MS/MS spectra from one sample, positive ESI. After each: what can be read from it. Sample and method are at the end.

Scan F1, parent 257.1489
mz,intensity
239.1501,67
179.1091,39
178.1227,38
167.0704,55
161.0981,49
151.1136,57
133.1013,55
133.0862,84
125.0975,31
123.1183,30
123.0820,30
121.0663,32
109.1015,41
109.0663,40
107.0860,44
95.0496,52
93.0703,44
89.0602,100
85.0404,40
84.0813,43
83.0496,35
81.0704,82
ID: Small ions: 109.1015 C8H13+, 107.0860 C8H11+, 95.0496 C6H7O+, 93.0703 C7H9+, 89.0602 C4H9O2+, 85.0404 C3H5N2O+, 84.0813 C5H10N+, 83.0496 C5H7O+, 81.0704 C6H9+. Formula candidates: C12H21N2O4+ (67% of fragment height). Retention time: 0.8 min.

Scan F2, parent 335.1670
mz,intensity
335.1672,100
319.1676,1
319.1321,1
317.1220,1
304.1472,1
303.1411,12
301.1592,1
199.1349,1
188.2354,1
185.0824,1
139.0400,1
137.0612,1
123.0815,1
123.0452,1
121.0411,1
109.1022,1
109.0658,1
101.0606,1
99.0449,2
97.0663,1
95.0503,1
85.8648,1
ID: Precursor loses CH4O to 303.1411. Small ions: 101.0606 C5H9O2+, 99.0449 C5H7O2+. Retention time: 1.4 min.

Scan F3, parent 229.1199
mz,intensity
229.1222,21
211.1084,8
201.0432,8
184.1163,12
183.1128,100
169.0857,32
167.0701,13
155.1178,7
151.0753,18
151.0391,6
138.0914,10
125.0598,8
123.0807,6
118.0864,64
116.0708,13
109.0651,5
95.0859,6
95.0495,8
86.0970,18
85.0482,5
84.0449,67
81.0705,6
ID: Small ions: 138.0914 C8H12NO+, 125.0598 C7H9O2+, 118.0864 C5H12NO2+, 116.0708 C5H10NO2+, 109.0651 C7H9O+, 95.0859 C7H11+, 95.0495 C6H7O+, 86.0970 C5H12N+, 84.0449 C4H6NO+, 81.0705 C6H9+. Retention time: 0.6 min.

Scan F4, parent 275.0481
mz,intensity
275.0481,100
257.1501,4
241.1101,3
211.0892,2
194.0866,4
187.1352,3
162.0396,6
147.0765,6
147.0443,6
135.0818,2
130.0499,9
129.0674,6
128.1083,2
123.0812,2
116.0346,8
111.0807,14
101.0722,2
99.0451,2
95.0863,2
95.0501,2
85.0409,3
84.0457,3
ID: The ion is C13H11N2O3S+. A better scan would help confirm this. Retention time: 1.5 min.

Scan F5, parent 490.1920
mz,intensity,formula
472.1901,17,
444.2913,4,
432.8271,4,
424.2172,5,
311.1372,20,C15H21NO6+•
310.1280,100,C15H20NO6+
293.1249,5,C12H21O8+
292.1181,43,C15H18NO5+
279.9757,4,
264.1269,24,
264.1023,4,
244.1009,16,
208.8385,4,
178.0871,6,C10H12NO2+
166.0864,35,C9H12NO2+
132.0822,16,
127.0404,8,
120.0824,30,
104.0401,4,
97.0297,9,
86.0975,6,C5H12N+
85.0296,6,
ID: Likely formula C21H31NO12 ([M+H]+, ion C21H32NO12+). A better scan would help confirm this. Retention time: 0.6 min.
Candidates for C21H31NO12 [M+H]+, with the chance of each: O=C(O)C(Cc1ccccc1)NCC1(O)OCC(O)C(OC2OC(CO)C(O)C(O)C2O)C1O 0.15; O=C(O)C(Cc1ccccc1)NCC1(O)OC(CO)C(OC2OC(CO)C(O)C(O)C2O)C1O (in silico) 0.04; other 0.81

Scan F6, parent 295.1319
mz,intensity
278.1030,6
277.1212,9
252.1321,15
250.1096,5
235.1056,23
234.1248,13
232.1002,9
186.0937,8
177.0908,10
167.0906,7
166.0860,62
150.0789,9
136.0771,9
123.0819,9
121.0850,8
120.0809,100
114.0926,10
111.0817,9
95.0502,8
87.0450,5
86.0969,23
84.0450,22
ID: Small ions: 120.0809 C8H10N+, 87.0450 C4H7O2+, 86.0969 C5H12N+, 84.0450 C4H6NO+. Formula candidates: C13H20N4O2P+ (63% of fragment height). Retention time: 1.3 min.

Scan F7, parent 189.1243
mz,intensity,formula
189.1234,11,precursor
173.0122,12,
167.9792,22,
167.9649,10,
162.0548,16,
144.1020,27,C7H14NO2+
143.1176,37,C7H15N2O+
142.1225,16,
139.9823,11,
139.0867,13,C7H11N2O+
132.1020,44,C6H14NO2+
128.1070,11,C7H14NO+
128.0707,27,C6H10NO2+
121.9662,54,
116.9663,12,
115.0392,54,C5H7O3+
105.9633,27,
99.0445,14,C5H7O2+
95.0497,18,C6H7O+
87.0446,83,C4H7O2+
86.0969,100,C5H12N+
81.0704,12,C6H9+
ID: Likely formula C8H16N2O3 ([M+H]+, ion C8H17N2O3+). Class: Carboxylic acids and derivatives. Retention time: 0.5 min.

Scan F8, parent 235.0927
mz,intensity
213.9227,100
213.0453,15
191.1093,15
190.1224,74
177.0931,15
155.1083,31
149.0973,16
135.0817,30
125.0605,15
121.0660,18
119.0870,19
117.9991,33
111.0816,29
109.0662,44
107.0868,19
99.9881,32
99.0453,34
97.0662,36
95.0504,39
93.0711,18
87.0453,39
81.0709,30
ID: Unknown. Retention time: 1.3 min.

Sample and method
Source given for the study: environmental samples
Instrument: Q-Exactive
Preparation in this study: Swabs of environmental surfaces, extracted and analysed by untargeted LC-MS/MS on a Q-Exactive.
Material: environmental swab
Setting: human habitat
Data set: MS Human Habitat Group 2
